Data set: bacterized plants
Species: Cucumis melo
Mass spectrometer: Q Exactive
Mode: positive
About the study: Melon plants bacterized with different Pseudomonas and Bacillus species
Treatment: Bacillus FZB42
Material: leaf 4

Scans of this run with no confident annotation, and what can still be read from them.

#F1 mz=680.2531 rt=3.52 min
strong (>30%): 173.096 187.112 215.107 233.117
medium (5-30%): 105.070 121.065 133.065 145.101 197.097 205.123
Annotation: By mass alone: 145.101 C11H13+, 105.070 C8H9+. Ranked ion formulas (unconfirmed): C25H47NO18P+, score 0.34; C32H42NO15+, score 0.09.

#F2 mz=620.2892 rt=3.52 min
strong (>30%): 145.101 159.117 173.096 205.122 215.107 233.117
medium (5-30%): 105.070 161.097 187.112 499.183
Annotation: By mass alone: 159.117 C12H15+, 145.101 C11H13+, 105.070 C8H9+. Ranked ion formulas (unconfirmed): C28H46NO14+, score 0.12.

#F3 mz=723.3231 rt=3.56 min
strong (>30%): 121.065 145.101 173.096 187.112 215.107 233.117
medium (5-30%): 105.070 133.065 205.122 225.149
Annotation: Ranked ion formulas (unconfirmed): C36H51O15+, score 0.70. The first would be C36H50O15 as [M+H]+. Assuming C36H51O15+: assigned ions: 233.117 C14H17O3+, 225.149 C13H21O3+, 215.107 C14H15O2+, 205.122 C13H17O2+, 187.112 C13H15O+, 173.096 C12H13O+, 145.101 C11H13+, 133.065 C9H9O+, 121.065 C8H9O+, 105.070 C8H9+.

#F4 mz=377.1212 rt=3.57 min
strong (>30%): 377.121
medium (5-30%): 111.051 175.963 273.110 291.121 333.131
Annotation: Tentative composition C17H22NaO8+. Estimated probability 0.86.
Peak assignments: 273.110 = C14H18NaO4+ (C3H4O4 lost); 291.121 = C14H20NaO5+ (C3H2O3 lost); 333.131 = C16H22NaO6+ (CO2 lost); 377.121 = C17H22NaO8+ precursor
Candidates for C17H22O8 [M+Na]+, with the chance of each: CC1C(=O)OC2CC3C(O)CCC(C)(OC(=O)C(=O)CO)C3C(=O)C21 37%; none of these 63%

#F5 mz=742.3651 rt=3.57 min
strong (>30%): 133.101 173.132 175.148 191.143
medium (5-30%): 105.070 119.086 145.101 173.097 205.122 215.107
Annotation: Ion C36H56NO15+, likely [M+NH4]+ of C36H52O15; structure open. This scan alone may not settle the call. Estimated probability 0.70.
Peak assignments: 105.070 = C8H9+; 119.086 = C9H11+; 133.101 = C10H13+; 145.101 = C11H13+; 173.097 = C12H13O+; 173.132 = C13H17+; 175.148 = C13H19+; 191.143 = C13H19O+; 205.122 = C13H17O2+; 215.107 = C14H15O2+

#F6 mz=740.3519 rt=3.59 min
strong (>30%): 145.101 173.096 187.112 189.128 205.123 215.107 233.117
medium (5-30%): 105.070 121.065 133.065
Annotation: Tentative composition C36H54NO15+. Estimated probability 0.64.
Peak assignments: 105.070 = C8H9+; 121.065 = C8H9O+; 133.065 = C9H9O+; 145.101 = C11H13+; 173.096 = C12H13O+; 187.112 = C13H15O+; 189.128 = C13H17O+; 205.123 = C13H17O2+; 215.107 = C14H15O2+; 233.117 = C14H17O3+

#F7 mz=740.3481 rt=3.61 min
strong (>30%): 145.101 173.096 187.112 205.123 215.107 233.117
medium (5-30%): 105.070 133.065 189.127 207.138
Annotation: Tentative composition C36H54NO15+. Estimated probability 0.64.
Peak assignments: 105.070 = C8H9+; 133.065 = C9H9O+; 145.101 = C11H13+; 173.096 = C12H13O+; 187.112 = C13H15O+; 189.127 = C13H17O+; 205.123 = C13H17O2+; 207.138 = C13H19O2+; 215.107 = C14H15O2+; 233.117 = C14H17O3+

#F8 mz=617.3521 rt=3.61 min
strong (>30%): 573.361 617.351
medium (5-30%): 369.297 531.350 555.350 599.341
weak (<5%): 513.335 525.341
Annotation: Ion C29H54NaO12+, likely [M+Na]+ of C29H54O12; structure open. Estimated probability 0.76.
Peak assignments: 369.297 = C20H42NaO4+; 531.350 = C26H52NaO9+ (C3H2O3 lost); 555.350 = C28H52NaO9+ (CH2O3 lost); 573.361 = C28H54NaO10+ (CO2 lost); 599.341 = C29H52NaO11+ (H2O lost); 617.351 = C29H54NaO12+ precursor

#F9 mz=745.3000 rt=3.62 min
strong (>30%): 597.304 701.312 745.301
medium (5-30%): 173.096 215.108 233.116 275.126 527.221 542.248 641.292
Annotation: Losses from the precursor: CO2 to 701.312. Ranked ion formulas (unconfirmed): C43H46NaO10+, score 0.09.

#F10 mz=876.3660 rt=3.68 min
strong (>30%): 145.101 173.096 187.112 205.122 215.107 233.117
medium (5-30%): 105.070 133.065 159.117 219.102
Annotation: By mass alone: 159.117 C12H15+, 145.101 C11H13+, 105.070 C8H9+.

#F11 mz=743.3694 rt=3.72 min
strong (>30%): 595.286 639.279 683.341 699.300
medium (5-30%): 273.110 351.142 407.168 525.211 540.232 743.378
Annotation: Tentative composition C36H56NO15+. The selected precursor is its M+1 isotope peak.

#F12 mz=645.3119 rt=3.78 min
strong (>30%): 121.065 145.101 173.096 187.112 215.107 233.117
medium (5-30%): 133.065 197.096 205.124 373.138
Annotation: By mass alone: 145.101 C11H13+.

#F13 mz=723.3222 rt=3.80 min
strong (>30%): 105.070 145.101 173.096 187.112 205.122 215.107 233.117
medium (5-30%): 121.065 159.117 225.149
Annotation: Ranked ion formulas (unconfirmed): C36H51O15+, score 0.70. The first would be C36H50O15 as [M+H]+. Assuming C36H51O15+: assigned ions: 233.117 C14H17O3+, 225.149 C13H21O3+, 215.107 C14H15O2+, 205.122 C13H17O2+, 187.112 C13H15O+, 173.096 C12H13O+, 159.117 C12H15+, 145.101 C11H13+, 121.065 C8H9O+, 105.070 C8H9+.

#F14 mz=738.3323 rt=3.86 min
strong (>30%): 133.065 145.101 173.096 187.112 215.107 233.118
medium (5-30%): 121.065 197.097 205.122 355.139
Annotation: By mass alone: 145.101 C11H13+, 121.065 C8H9O+. Ranked ion formulas (unconfirmed): C36H52NO15+, score 0.31.

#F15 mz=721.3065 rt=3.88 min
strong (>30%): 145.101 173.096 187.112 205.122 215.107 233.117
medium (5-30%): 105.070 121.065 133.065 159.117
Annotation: Ranked ion formulas (unconfirmed): C36H49O15+, score 0.75. The first would be C36H48O15 as [M+H]+. Assuming C36H49O15+: fragments: 233.117 C14H17O3+, 215.107 C14H15O2+, 205.122 C13H17O2+, 187.112 C13H15O+, 173.096 C12H13O+, 159.117 C12H15+, 145.101 C11H13+, 133.065 C9H9O+, 121.065 C8H9O+, 105.070 C8H9+.

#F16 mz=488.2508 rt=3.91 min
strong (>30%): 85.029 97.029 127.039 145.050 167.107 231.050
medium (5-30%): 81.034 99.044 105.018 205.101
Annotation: Ion C23H38NO10+, likely [M+NH4]+ of C23H34O10; structure open. Estimated probability 0.90.
Peak assignments: 81.034 = C5H5O+; 85.029 = C4H5O2+; 97.029 = C5H5O2+; 99.044 = C5H7O2+; 105.018 = C3H5O4+; 127.039 = C6H7O3+; 145.050 = C6H9O4+; 167.107 = C10H15O2+; 205.101 = C16H13+; 231.050 = C9H11O7+
Candidates for C23H34O10 [M+NH4]+, with the chance of each: CC(C)(C)c1cc(OC2OC(COC(=O)CC(=O)O)C(O)C(O)C2O)cc(C(C)(C)C)c1O (in silico) 10%; none of these 90%

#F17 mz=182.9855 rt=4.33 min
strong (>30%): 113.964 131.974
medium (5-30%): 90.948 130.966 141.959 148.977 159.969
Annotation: Likely inorganic or metal-containing ion. Estimated probability 0.80.

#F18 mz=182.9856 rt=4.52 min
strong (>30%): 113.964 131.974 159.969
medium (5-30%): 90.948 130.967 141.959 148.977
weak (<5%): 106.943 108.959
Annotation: Likely inorganic or metal-containing ion. Estimated probability 0.80.

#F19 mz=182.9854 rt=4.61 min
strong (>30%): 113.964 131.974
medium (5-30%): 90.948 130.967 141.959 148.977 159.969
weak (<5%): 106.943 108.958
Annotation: Probably not a sample metabolite as such: iron adduct ion, FeC5H7N2O2+. Estimated probability 0.91.

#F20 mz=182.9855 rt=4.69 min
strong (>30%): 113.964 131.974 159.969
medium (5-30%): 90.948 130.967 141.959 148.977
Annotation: Likely inorganic or metal-containing ion. Estimated probability 0.80.

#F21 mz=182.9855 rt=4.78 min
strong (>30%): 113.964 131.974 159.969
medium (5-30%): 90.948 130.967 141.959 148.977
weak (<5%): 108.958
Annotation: Probably not a sample metabolite as such: iron adduct ion, FeC5H7N2O2+. Estimated probability 0.91.

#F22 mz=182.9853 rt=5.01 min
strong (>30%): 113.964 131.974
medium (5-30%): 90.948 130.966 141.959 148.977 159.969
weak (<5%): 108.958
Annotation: Likely inorganic or metal-containing ion. Estimated probability 0.80.

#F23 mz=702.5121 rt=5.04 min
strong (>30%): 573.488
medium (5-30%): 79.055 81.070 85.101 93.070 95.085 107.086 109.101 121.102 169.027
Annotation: [M+NH4]+ of C38H69O8P; a weak lead is CCC=CCC=CCC=CCCCCCCCC(=O)OC(COC(=O)CCCCCCCCCCCCCCC)COP(=O)(O)OC or something close to it. Class: Glycerophospholipids. Estimated probability 0.61.
Peak assignments: 79.055 = C6H7+; 81.070 = C6H9+; 85.101 = C6H13+; 93.070 = C7H9+; 95.085 = C7H11+; 107.086 = C8H11+; 109.101 = C8H13+; 121.102 = C9H13+; 169.027 = C4H10O5P+; 573.488 = C37H65O4+ (CH8NO4P lost)
Candidates for C38H69O8P [M+NH4]+, with the chance of each: CCC=CCC=CCC=CCCCCCCCC(=O)OC(COC(=O)CCCCCCCCCCCCCCC)COP(=O)(O)OC 61%; CCC=CCC=CCC=CCCCCCCCC(=O)OCC(COP(=O)(O)OC)OC(=O)CCCCCCCCCCCCCCC (in silico) 4%; none of these 35%

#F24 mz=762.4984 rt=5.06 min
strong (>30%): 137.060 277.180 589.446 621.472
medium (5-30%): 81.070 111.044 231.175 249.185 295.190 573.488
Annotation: By mass alone: 81.070 C6H9+.

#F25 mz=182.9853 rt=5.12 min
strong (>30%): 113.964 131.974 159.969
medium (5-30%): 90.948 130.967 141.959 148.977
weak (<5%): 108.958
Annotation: Probably not a sample metabolite as such: iron adduct ion, FeC5H7N2O2+. Estimated probability 0.91.

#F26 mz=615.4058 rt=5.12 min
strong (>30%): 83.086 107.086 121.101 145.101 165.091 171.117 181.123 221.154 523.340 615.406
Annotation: Tentative composition C40H55O5+. Estimated probability 0.67.
Peak assignments: 83.086 = C6H11+; 107.086 = C8H11+; 121.101 = C9H13+; 145.101 = C11H13+; 165.091 = C10H13O2+; 171.117 = C13H15+; 181.123 = C11H17O2+; 221.154 = C14H21O2+; 523.340 = C33H47O5+ (C7H8 lost); 615.406 = C40H55O5+ precursor

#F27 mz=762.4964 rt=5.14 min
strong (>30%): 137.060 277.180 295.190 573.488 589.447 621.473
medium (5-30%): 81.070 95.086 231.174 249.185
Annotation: By mass alone: 95.086 C7H11+, 81.070 C6H9+.

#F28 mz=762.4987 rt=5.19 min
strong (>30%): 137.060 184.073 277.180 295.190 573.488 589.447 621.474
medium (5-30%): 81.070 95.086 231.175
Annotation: By mass alone: 95.086 C7H11+, 81.070 C6H9+.

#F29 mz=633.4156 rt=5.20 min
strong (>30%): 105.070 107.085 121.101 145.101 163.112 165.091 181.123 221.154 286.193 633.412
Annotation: Tentative composition C40H57O6+. Estimated probability 0.64.
Peak assignments: 105.070 = C8H9+; 107.085 = C8H11+; 121.101 = C9H13+; 145.101 = C11H13+; 163.112 = C11H15O+; 165.091 = C10H13O2+; 181.123 = C11H17O2+; 221.154 = C14H21O2+; 286.193 = C19H26O2+•; 633.412 = C40H57O6+ precursor

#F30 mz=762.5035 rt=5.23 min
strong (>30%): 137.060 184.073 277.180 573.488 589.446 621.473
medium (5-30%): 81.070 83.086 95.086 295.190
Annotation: Tentative composition C41H74NNaO8P+.
Peak assignments: 81.070 = C6H9+; 83.086 = C6H11+; 95.086 = C7H11+; 137.060 = C8H9O2+; 277.180 = C17H25O3+; 295.190 = C17H27O4+

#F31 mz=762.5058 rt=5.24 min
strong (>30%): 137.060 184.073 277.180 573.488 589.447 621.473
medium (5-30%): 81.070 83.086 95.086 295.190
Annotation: Probably PE 36:4, C41H74NO8P, as [M+Na]+. This ion alone may not settle the call. Estimated probability 0.85.
Peak assignments: 81.070 = C6H9+; 83.086 = C6H11+; 95.086 = C7H11+; 137.060 = C8H9O2+; 277.180 = C17H25O3+; 295.190 = C17H27O4+

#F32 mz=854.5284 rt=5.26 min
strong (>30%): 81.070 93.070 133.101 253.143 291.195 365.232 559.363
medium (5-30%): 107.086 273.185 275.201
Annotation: By mass alone: 133.101 C10H13+, 107.086 C8H11+, 93.070 C7H9+, 81.070 C6H9+.

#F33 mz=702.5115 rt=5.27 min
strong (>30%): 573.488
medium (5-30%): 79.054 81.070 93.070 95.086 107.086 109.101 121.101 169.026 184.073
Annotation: Tentative composition C38H73NO8P+. Class: Glycerophospholipids. This scan alone may not settle the call. Estimated probability 0.85.
Peak assignments: 79.054 = C6H7+; 81.070 = C6H9+; 93.070 = C7H9+; 95.086 = C7H11+; 107.086 = C8H11+; 109.101 = C8H13+; 121.101 = C9H13+; 169.026 = C4H10O5P+; 184.073 = C5H15NO4P+; 573.488 = C37H65O4+ (CH8NO4P lost)

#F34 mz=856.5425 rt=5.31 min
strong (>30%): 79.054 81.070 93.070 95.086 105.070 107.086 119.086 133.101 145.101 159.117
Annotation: By mass alone: 159.117 C12H15+, 145.101 C11H13+, 133.101 C10H13+, 119.086 C9H11+, 107.086 C8H11+, 105.070 C8H9+, 95.086 C7H11+, 93.070 C7H9+, 81.070 C6H9+, 79.054 C6H7+.
